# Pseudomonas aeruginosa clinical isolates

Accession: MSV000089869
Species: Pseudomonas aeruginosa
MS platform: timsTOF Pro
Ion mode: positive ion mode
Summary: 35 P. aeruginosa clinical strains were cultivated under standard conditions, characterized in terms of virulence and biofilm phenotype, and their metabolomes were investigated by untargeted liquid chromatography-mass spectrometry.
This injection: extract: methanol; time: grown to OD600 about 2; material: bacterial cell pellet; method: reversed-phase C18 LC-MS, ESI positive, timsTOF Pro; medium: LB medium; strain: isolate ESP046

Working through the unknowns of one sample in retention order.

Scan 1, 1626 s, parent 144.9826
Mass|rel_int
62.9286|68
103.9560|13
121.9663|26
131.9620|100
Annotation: Likely inorganic or metal-containing ion. Confidence 0.80.

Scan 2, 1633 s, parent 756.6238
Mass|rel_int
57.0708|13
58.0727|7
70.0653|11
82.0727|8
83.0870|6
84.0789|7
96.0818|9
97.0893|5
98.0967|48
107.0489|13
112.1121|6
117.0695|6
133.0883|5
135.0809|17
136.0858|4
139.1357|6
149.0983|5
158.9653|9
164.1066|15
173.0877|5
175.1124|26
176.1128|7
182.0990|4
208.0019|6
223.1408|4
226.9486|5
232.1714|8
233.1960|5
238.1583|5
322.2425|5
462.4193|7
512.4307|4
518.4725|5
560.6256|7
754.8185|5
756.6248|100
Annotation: Low-mass fragments fit 135.0809 C9H11O+, 98.0967 C6H12N+, 70.0653 C4H8N+. Possible markers: 70.0653 (proline immonium). No confident formula. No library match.

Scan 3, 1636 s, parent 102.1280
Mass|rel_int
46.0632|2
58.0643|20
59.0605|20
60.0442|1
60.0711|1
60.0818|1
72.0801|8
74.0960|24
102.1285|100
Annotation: Mass differences fit C2H4 to 74.0960. [M+H]+ of C6H15N; best candidate, uncertain: Triethylamine, CCN(CC)CC. Class: Organonitrogen compounds. This scan alone may not settle the call. Confidence 0.56.
Structure candidates for C6H15N [M+H]+, most likely first: Triethylamine, CCN(CC)CC 56%; something else 44%

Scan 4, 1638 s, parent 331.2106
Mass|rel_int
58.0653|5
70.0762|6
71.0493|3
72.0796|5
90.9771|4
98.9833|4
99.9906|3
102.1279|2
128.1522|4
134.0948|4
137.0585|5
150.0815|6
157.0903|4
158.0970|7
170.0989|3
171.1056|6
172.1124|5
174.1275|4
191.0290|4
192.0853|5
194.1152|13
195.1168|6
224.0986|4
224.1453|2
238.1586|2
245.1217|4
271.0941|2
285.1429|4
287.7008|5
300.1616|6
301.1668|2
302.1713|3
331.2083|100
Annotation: Low-mass fragments fit 174.1275 C12H16N+, 71.0493 C4H7O+, 58.0653 C3H8N+. No confident formula. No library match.

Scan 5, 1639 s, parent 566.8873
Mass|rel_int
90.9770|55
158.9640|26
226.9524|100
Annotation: Likely inorganic or metal-containing ion. Confidence 0.80.

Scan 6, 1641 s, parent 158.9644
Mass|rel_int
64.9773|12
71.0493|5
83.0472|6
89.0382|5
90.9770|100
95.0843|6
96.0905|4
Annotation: Likely inorganic or metal-containing ion. Confidence 0.80.

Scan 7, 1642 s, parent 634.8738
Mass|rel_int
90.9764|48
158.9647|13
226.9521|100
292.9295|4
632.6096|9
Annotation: Likely inorganic or metal-containing ion. Confidence 0.80.

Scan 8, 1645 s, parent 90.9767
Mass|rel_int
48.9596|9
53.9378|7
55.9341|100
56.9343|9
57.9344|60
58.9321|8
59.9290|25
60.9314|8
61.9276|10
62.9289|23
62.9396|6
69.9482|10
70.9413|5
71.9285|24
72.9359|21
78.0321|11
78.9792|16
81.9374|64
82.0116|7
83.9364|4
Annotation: Likely inorganic or metal-containing ion. Confidence 0.80.
